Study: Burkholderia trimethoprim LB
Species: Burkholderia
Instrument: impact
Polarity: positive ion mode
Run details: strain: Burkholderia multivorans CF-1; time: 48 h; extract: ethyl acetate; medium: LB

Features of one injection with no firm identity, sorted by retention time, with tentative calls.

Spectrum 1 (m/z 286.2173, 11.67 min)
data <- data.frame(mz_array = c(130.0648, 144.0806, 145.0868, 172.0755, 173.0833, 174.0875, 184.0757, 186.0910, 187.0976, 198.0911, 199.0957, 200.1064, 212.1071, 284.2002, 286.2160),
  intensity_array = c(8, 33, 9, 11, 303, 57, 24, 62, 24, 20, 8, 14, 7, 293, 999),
  annotation = c(NA, "C10H10N+", NA, NA, "C11H11NO+•", NA, NA, "C12H12NO+ (*CCc1[nH]c2ccccc2c(=O)c1C)", NA, NA, NA, "C13H14NO+ (*CCCc1[nH]c2ccccc2c(=O)c1C)", NA, NA, "C19H28NO+ (precursor)"))
Assignment: Likely HMNQ, CCCCCCCCCc1[nH]c2ccccc2c(=O)c1C (C19H27NO, [M+H]+). Class: Quinolines and derivatives. (p = 0.78).
Candidates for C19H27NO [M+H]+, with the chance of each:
  HMNQ, CCCCCCCCCc1[nH]c2ccccc2c(=O)c1C (78%)
  3-methyl-2-nonan-5-yl-1H-quinolin-4-one, CCCCC(CCCC)c1[nH]c2ccccc2c(=O)c1C (5%)
  not listed (17%)

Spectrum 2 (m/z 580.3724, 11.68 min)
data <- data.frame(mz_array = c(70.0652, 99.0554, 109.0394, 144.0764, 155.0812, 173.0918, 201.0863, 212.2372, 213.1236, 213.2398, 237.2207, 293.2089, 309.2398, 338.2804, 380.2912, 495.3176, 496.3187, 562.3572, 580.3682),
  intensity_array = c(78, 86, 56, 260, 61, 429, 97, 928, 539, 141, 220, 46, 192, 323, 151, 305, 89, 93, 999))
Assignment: Small ions: 173.0918 C7H13N2O3+, 155.0812 C7H11N2O2+, 144.0764 C5H10N3O2+, 109.0394 C5H5N2O+, 99.0554 C4H7N2O+, 70.0652 C4H8N+. Formula candidates: C29H50N5O7+ (83% of fragment height). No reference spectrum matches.

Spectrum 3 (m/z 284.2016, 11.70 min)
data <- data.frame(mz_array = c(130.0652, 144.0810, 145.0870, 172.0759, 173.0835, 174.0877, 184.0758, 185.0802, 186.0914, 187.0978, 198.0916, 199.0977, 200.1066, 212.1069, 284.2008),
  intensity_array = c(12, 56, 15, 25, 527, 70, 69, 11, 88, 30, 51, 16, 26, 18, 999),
  annotation = c(NA, "C10H10N+", NA, "C11H10NO+", "C11H11NO+•", NA, "C12H10NO+", NA, "C12H12NO+ (loss of C7H14)", NA, "C13H12NO+ (loss of C6H14)", NA, "C13H14NO+ (loss of C6H12)", NA, "C19H26NO+ (precursor)"))
Assignment: Tentatively 3-methyl-2-[(E)-non-2-enyl]-1H-quinolin-4-one, CCCCCCC=CCc1[nH]c2ccccc2c(=O)c1C (C19H25NO, [M+H]+). Class: Quinolines and derivatives. (p = 0.62).
Candidates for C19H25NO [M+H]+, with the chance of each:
  3-methyl-2-[(E)-non-2-enyl]-1H-quinolin-4-one, CCCCCCC=CCc1[nH]c2ccccc2c(=O)c1C (62%)
  2-methyl-3-[(Z)-non-2-enyl]-1H-quinolin-4-one, CCCCCCC=CCc1c(C)[nH]c2ccccc2c1=O (6%)
  not listed (32%)

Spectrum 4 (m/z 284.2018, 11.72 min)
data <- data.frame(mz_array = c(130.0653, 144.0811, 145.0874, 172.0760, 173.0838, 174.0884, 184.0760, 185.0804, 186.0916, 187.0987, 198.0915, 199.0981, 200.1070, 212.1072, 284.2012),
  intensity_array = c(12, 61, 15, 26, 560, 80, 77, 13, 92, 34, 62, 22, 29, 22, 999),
  annotation = c(NA, "C10H10N+", NA, "C11H10NO+", "C11H11NO+•", NA, "C12H10NO+", NA, "C12H12NO+ (loss of C7H14)", NA, "C13H12NO+ (loss of C6H14)", NA, "C13H14NO+ (loss of C6H12)", NA, "C19H26NO+ (precursor)"))
Assignment: Tentatively 3-methyl-2-[(E)-non-2-enyl]-1H-quinolin-4-one, CCCCCCC=CCc1[nH]c2ccccc2c(=O)c1C (C19H25NO, [M+H]+). Class: Quinolines and derivatives. (p = 0.62).
Candidates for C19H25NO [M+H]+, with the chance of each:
  3-methyl-2-[(E)-non-2-enyl]-1H-quinolin-4-one, CCCCCCC=CCc1[nH]c2ccccc2c(=O)c1C (62%)
  2-methyl-3-[(Z)-non-2-enyl]-1H-quinolin-4-one, CCCCCCC=CCc1c(C)[nH]c2ccccc2c1=O (6%)
  not listed (32%)

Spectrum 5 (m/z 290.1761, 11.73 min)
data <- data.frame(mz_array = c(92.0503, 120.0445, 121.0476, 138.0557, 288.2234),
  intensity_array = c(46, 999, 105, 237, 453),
  annotation = c("C6H6N+", "C7H6NO+", NA, "C7H8NO2+", NA))
Assignment: Best ion formula, uncertain: C17H24NO3+. (p = 0.81)

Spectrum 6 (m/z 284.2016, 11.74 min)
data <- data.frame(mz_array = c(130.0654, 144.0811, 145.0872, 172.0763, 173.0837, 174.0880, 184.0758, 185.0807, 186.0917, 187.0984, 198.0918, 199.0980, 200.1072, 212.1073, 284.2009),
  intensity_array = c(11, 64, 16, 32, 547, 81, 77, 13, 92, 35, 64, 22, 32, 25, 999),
  annotation = c(NA, "C10H10N+", NA, "C11H10NO+", "C11H11NO+•", NA, "C12H10NO+", NA, "C12H12NO+ (loss of C7H14)", NA, "C13H12NO+ (loss of C6H14)", NA, "C13H14NO+ (loss of C6H12)", "C14H14NO+ (loss of C5H12)", "C19H26NO+ (precursor)"))
Assignment: Tentatively 3-methyl-2-[(E)-non-2-enyl]-1H-quinolin-4-one, CCCCCCC=CCc1[nH]c2ccccc2c(=O)c1C (C19H25NO, [M+H]+). Class: Quinolines and derivatives. (p = 0.62).
Candidates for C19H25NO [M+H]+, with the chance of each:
  3-methyl-2-[(E)-non-2-enyl]-1H-quinolin-4-one, CCCCCCC=CCc1[nH]c2ccccc2c(=O)c1C (62%)
  2-methyl-3-[(Z)-non-2-enyl]-1H-quinolin-4-one, CCCCCCC=CCc1c(C)[nH]c2ccccc2c1=O (6%)
  not listed (32%)

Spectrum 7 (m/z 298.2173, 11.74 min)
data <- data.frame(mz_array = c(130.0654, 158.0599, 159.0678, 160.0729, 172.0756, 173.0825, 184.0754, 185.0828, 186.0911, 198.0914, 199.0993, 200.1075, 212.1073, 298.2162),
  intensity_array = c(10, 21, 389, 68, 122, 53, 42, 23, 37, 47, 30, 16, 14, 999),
  annotation = c(NA, "C10H8NO+", "C10H9NO+•", NA, "C11H10NO+", NA, "C12H10NO+", NA, "C12H12NO+", "C13H12NO+", NA, "C13H14NO+ (loss of C7H14)", NA, "C20H28NO+ (precursor)"))
Assignment: Tentatively CCCCCCCCC=CCc1cc(=O)c2ccccc2[nH]1 or a related isomer (C20H27NO, [M+H]+). Class: Quinolines and derivatives. (p = 0.68).
Candidates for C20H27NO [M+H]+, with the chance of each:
  CCCCCCCCC=CCc1cc(=O)c2ccccc2[nH]1 (26%)
  2-[(E)-dec-1-enyl]-1-methylquinolin-4-one, CCCCCCCCC=Cc1cc(=O)c2ccccc2n1C (6%)
  2-octyl-1-prop-1-enylquinolin-4-one, CC=Cn1c(CCCCCCCC)cc(=O)c2ccccc21 (4%)
  not listed (64%)

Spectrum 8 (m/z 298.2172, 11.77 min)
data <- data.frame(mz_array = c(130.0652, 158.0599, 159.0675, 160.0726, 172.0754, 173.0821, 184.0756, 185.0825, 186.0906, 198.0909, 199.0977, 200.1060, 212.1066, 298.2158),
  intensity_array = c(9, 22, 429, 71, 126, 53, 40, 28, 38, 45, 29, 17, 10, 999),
  annotation = c(NA, "C10H8NO+", "C10H9NO+•", NA, "C11H10NO+", NA, "C12H10NO+", NA, "C12H12NO+", "C13H12NO+", NA, NA, NA, "C20H28NO+ (precursor)"))
Assignment: Tentatively CCCCCCCCC=CCc1cc(=O)c2ccccc2[nH]1 or a related isomer (C20H27NO, [M+H]+). Class: Quinolines and derivatives. (p = 0.68).
Candidates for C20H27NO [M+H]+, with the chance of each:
  CCCCCCCCC=CCc1cc(=O)c2ccccc2[nH]1 (26%)
  2-[(E)-dec-1-enyl]-1-methylquinolin-4-one, CCCCCCCCC=Cc1cc(=O)c2ccccc2n1C (6%)
  2-octyl-1-prop-1-enylquinolin-4-one, CC=Cn1c(CCCCCCCC)cc(=O)c2ccccc21 (4%)
  not listed (64%)

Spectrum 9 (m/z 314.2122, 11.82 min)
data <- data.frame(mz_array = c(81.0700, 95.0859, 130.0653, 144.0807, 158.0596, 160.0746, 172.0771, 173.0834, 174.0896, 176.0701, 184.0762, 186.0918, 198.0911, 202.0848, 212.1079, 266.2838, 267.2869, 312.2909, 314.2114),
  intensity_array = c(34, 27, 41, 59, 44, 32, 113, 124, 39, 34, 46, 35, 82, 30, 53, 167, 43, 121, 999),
  annotation = c("C6H9+", "C7H11+", "C9H8N+", "C10H10N+", "C10H8NO+", NA, NA, "C11H11NO+•", NA, "C10H10NO2+", "C12H10NO+", "C12H12NO+", "C13H12NO+", NA, "C14H14NO+", NA, NA, NA, "C20H28NO2+ (precursor)"))
Assignment: Likely formula C20H27NO2 ([M+H]+, ion C20H28NO2+). Class: Quinolines and derivatives. (p = 0.83).
Candidates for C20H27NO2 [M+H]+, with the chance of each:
  1-methoxy-3-methyl-2-[(E)-non-2-enyl]quinolin-4-one, CCCCCCC=CCc1c(C)c(=O)c2ccccc2n1OC (11%)
  CCCCCCCC=CCc1c(C)c(O)c2ccccc2[n+]1[O-] (in silico) (6%)
  CCCCCCCCCC=Cc1cc(=O)c2ccccc2n1O (in silico) (3%)
  not listed (80%)

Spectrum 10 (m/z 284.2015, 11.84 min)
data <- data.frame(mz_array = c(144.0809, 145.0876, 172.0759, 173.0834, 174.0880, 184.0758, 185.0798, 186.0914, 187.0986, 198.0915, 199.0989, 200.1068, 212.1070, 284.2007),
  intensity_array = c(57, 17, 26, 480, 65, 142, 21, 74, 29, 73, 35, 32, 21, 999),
  annotation = c("C10H10N+", NA, "C11H10NO+", "C11H11NO+•", NA, "C12H10NO+", NA, "C12H12NO+ (loss of C7H14)", NA, "C13H12NO+ (loss of C6H14)", NA, "C13H14NO+ (loss of C6H12)", "C14H14NO+ (loss of C5H12)", "C19H26NO+ (precursor)"))
Assignment: Tentatively 3-methyl-2-[(E)-non-2-enyl]-1H-quinolin-4-one, CCCCCCC=CCc1[nH]c2ccccc2c(=O)c1C (C19H25NO, [M+H]+). Class: Quinolines and derivatives. (p = 0.62).
Candidates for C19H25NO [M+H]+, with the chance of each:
  3-methyl-2-[(E)-non-2-enyl]-1H-quinolin-4-one, CCCCCCC=CCc1[nH]c2ccccc2c(=O)c1C (62%)
  2-methyl-3-[(Z)-non-2-enyl]-1H-quinolin-4-one, CCCCCCC=CCc1c(C)[nH]c2ccccc2c1=O (6%)
  not listed (32%)

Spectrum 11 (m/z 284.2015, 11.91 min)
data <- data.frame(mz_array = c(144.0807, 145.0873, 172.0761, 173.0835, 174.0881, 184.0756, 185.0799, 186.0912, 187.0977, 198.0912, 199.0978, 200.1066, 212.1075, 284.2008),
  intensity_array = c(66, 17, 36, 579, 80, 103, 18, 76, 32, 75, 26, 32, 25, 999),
  annotation = c("C10H10N+", NA, "C11H10NO+", "C11H11NO+•", NA, "C12H10NO+", NA, "C12H12NO+ (loss of C7H14)", NA, "C13H12NO+ (loss of C6H14)", NA, "C13H14NO+ (loss of C6H12)", "C14H14NO+ (loss of C5H12)", "C19H26NO+ (precursor)"))
Assignment: Tentatively 3-methyl-2-[(E)-non-2-enyl]-1H-quinolin-4-one, CCCCCCC=CCc1[nH]c2ccccc2c(=O)c1C (C19H25NO, [M+H]+). Class: Quinolines and derivatives. (p = 0.62).
Candidates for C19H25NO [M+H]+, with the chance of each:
  3-methyl-2-[(E)-non-2-enyl]-1H-quinolin-4-one, CCCCCCC=CCc1[nH]c2ccccc2c(=O)c1C (62%)
  2-methyl-3-[(Z)-non-2-enyl]-1H-quinolin-4-one, CCCCCCC=CCc1c(C)[nH]c2ccccc2c1=O (6%)
  not listed (32%)

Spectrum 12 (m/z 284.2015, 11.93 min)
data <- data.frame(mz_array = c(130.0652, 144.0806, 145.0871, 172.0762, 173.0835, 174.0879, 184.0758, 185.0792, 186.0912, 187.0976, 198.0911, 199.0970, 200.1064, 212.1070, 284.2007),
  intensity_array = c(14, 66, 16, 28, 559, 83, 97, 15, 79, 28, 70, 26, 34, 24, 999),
  annotation = c(NA, "C10H10N+", NA, "C11H10NO+", "C11H11NO+•", NA, "C12H10NO+", NA, "C12H12NO+ (loss of C7H14)", NA, "C13H12NO+ (loss of C6H14)", NA, "C13H14NO+ (loss of C6H12)", "C14H14NO+ (loss of C5H12)", "C19H26NO+ (precursor)"))
Assignment: Tentatively 3-methyl-2-[(E)-non-2-enyl]-1H-quinolin-4-one, CCCCCCC=CCc1[nH]c2ccccc2c(=O)c1C (C19H25NO, [M+H]+). Class: Quinolines and derivatives. (p = 0.62).
Candidates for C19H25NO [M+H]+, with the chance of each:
  3-methyl-2-[(E)-non-2-enyl]-1H-quinolin-4-one, CCCCCCC=CCc1[nH]c2ccccc2c(=O)c1C (62%)
  2-methyl-3-[(Z)-non-2-enyl]-1H-quinolin-4-one, CCCCCCC=CCc1c(C)[nH]c2ccccc2c1=O (6%)
  not listed (32%)

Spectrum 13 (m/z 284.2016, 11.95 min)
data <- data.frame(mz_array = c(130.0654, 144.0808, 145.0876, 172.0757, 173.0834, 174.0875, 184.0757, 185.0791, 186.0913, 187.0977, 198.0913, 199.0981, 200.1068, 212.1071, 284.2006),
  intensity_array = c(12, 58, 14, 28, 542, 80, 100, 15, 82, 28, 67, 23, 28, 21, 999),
  annotation = c(NA, "C10H10N+", NA, "C11H10NO+", "C11H11NO+•", NA, "C12H10NO+", NA, "C12H12NO+ (loss of C7H14)", NA, "C13H12NO+ (loss of C6H14)", NA, "C13H14NO+ (loss of C6H12)", NA, "C19H26NO+ (precursor)"))
Assignment: Tentatively 3-methyl-2-[(E)-non-2-enyl]-1H-quinolin-4-one, CCCCCCC=CCc1[nH]c2ccccc2c(=O)c1C (C19H25NO, [M+H]+). Class: Quinolines and derivatives. (p = 0.62).
Candidates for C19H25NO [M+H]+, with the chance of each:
  3-methyl-2-[(E)-non-2-enyl]-1H-quinolin-4-one, CCCCCCC=CCc1[nH]c2ccccc2c(=O)c1C (62%)
  2-methyl-3-[(Z)-non-2-enyl]-1H-quinolin-4-one, CCCCCCC=CCc1c(C)[nH]c2ccccc2c1=O (6%)
  not listed (32%)

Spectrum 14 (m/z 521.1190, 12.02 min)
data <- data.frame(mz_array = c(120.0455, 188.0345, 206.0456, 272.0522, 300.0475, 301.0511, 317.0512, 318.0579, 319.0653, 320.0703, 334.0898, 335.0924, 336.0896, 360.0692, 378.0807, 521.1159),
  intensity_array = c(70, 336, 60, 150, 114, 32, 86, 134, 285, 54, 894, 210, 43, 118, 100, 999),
  annotation = c("C7H6NO+", "C10H6NO3+", "C10H8NO4+", "C18H10NS+", "C19H10NOS+", NA, NA, "C19H12NO2S+", "C19H13NO2S+•", NA, "C20H16NO2S+", NA, NA, "C21H14NO3S+", "C21H16NO4S+", "C30H21N2O5S+ (precursor)"))
Assignment: Best ion formula, uncertain: C30H21N2O5S+. (p = 0.66)

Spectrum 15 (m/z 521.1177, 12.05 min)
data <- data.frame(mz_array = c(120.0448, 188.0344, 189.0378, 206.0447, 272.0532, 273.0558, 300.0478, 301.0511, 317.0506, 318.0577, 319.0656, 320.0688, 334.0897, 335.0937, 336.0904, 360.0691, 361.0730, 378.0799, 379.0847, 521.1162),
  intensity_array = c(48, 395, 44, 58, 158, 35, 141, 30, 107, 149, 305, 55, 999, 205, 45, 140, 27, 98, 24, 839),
  annotation = c("C7H6NO+", "C10H6NO3+", NA, "C10H8NO4+", "C18H10NS+", NA, "C19H10NOS+", NA, "C19H11NO2S+•", "C19H12NO2S+", "C19H13NO2S+•", NA, "C20H16NO2S+", NA, NA, "C21H14NO3S+", NA, "C21H16NO4S+", NA, "C30H21N2O5S+ (precursor)"))
Assignment: Best ion formula, uncertain: C30H21N2O5S+. (p = 0.66)

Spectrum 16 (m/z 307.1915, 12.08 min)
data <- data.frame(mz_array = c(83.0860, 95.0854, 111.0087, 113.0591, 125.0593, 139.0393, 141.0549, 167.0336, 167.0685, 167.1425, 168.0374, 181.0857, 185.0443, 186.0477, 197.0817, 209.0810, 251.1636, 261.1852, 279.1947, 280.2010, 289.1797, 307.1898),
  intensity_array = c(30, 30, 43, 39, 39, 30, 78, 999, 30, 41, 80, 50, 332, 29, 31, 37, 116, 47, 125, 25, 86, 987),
  annotation = c(NA, NA, "C5H3O3+", NA, NA, NA, "C7H9O3+", "C8H7O4+", NA, "C11H19O+", NA, "C10H13O3+", NA, NA, NA, NA, "C15H23O3+ (loss of C3H4O)", "C17H25O2+ (loss of CH2O2)", NA, NA, "C18H25O3+ (loss of H2O)", "C18H27O4+ (precursor)"))
Assignment: Likely formula C18H26O4 ([M+H]+, ion C18H27O4+). (p = 0.81).
Candidates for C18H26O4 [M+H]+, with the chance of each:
  1-(2-hydroxy-5-propanoylfuran-3-yl)-2-methyldec-2-en-1-one, CCCCCCCC=C(C)C(=O)c1cc(C(=O)CC)oc1O (20%)
  Iso-malleicyprol, CCCCCCCC=C(C)C(=O)c1cc(C2(O)CC2)oc1O (17%)
  not listed (63%)

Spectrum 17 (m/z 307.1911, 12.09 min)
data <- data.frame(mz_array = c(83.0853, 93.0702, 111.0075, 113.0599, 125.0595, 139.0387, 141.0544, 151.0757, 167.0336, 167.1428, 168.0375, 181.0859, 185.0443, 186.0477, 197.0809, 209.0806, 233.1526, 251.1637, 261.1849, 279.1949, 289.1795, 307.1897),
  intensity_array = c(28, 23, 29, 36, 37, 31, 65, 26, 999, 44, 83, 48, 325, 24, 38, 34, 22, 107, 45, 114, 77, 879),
  annotation = c(NA, NA, NA, NA, NA, NA, "C7H9O3+", NA, "C8H7O4+", "C11H19O+", NA, "C10H13O3+", NA, NA, NA, NA, NA, "C15H23O3+ (loss of C3H4O)", "C17H25O2+ (loss of CH2O2)", "C17H27O3+ (loss of CO)", "C18H25O3+ (loss of H2O)", "C18H27O4+ (precursor)"))
Assignment: Likely formula C18H26O4 ([M+H]+, ion C18H27O4+). (p = 0.81).
Candidates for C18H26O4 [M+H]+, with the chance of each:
  1-(2-hydroxy-5-propanoylfuran-3-yl)-2-methyldec-2-en-1-one, CCCCCCCC=C(C)C(=O)c1cc(C(=O)CC)oc1O (20%)
  Iso-malleicyprol, CCCCCCCC=C(C)C(=O)c1cc(C2(O)CC2)oc1O (17%)
  not listed (63%)

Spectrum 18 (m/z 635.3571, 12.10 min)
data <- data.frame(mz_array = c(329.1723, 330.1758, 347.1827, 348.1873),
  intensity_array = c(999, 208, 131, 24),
  annotation = c("C18H26NaO4+", NA, "C18H28NaO5+", NA))
Assignment: Best ion formula, uncertain: C36H52NaO8+. (p = 0.64)

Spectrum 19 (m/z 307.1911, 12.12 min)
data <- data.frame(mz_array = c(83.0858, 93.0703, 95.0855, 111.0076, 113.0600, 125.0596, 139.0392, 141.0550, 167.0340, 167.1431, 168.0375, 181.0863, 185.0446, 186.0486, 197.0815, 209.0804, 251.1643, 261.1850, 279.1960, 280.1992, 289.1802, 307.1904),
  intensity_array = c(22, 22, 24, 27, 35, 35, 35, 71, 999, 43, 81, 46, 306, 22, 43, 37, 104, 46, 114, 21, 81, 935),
  annotation = c(NA, NA, NA, NA, NA, NA, NA, "C7H9O3+", "C8H7O4+", "C11H19O+", NA, "C10H13O3+", NA, NA, "C10H13O4+", NA, "C15H23O3+ (loss of C3H4O)", "C17H25O2+ (loss of CH2O2)", "C17H27O3+ (loss of CO)", NA, "C18H25O3+ (loss of H2O)", "C18H27O4+ (precursor)"))
Assignment: Likely formula C18H26O4 ([M+H]+, ion C18H27O4+). (p = 0.81).
Candidates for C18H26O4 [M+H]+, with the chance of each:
  1-(2-hydroxy-5-propanoylfuran-3-yl)-2-methyldec-2-en-1-one, CCCCCCCC=C(C)C(=O)c1cc(C(=O)CC)oc1O (20%)
  Iso-malleicyprol, CCCCCCCC=C(C)C(=O)c1cc(C2(O)CC2)oc1O (17%)
  not listed (63%)

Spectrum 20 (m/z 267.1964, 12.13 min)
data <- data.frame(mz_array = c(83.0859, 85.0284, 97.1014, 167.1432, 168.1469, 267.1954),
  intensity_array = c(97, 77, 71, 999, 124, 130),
  annotation = c("C6H11+", "C4H5O2+", "C7H13+", "C11H19O+", NA, "C16H27O3+ (precursor)"))
Assignment: Likely formula C16H26O3 ([M+H]+, ion C16H27O3+). (p = 0.72)

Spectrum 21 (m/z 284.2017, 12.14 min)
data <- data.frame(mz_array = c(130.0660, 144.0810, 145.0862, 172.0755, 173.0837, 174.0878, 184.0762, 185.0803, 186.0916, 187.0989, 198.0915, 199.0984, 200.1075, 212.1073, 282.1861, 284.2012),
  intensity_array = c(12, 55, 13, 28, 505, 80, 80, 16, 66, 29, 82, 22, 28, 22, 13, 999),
  annotation = c(NA, "C10H10N+", NA, "C11H10NO+", "C11H11NO+•", NA, "C12H10NO+", NA, "C12H12NO+ (loss of C7H14)", NA, "C13H12NO+ (loss of C6H14)", NA, "C13H14NO+ (loss of C6H12)", "C14H14NO+ (loss of C5H12)", NA, "C19H26NO+ (precursor)"))
Assignment: Tentatively 3-methyl-2-[(E)-non-2-enyl]-1H-quinolin-4-one, CCCCCCC=CCc1[nH]c2ccccc2c(=O)c1C (C19H25NO, [M+H]+). Class: Quinolines and derivatives. (p = 0.62).
Candidates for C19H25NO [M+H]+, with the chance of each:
  3-methyl-2-[(E)-non-2-enyl]-1H-quinolin-4-one, CCCCCCC=CCc1[nH]c2ccccc2c(=O)c1C (62%)
  2-methyl-3-[(Z)-non-2-enyl]-1H-quinolin-4-one, CCCCCCC=CCc1c(C)[nH]c2ccccc2c1=O (6%)
  not listed (32%)

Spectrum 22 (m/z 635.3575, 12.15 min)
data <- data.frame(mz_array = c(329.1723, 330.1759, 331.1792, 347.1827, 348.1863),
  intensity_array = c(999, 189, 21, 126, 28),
  annotation = c("C18H26NaO4+", NA, NA, "C18H28NaO5+", NA))
Assignment: Best ion formula, uncertain: C36H52NaO8+. (p = 0.64)
